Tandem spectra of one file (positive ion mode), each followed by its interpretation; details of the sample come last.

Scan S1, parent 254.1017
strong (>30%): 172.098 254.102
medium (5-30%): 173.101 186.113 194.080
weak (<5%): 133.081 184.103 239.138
Tentative composition C10H17NNaO5+. A better scan would help confirm this. Retention 60 s.

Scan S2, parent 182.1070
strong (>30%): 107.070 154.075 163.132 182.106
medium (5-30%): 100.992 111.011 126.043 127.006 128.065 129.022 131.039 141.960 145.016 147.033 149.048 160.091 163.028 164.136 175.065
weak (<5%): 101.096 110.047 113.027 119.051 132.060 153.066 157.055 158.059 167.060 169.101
Losses from the precursor: C2H4 to 154.075, C4H8 to 126.043. By mass alone: 169.101 C13H13+. No confident formula. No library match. Retention 167 s.

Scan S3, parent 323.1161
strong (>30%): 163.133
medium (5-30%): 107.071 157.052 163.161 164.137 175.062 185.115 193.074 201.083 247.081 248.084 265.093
By mass alone: 163.133 C8H19O3+, 107.071 C4H11O3+. No confident formula. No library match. Retention 170 s.

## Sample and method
Acquired on: maXis
Run type: blank
Study: Cyanobacteria Plate 32 33 34
Tags: cyanobacterial extracts
Accession: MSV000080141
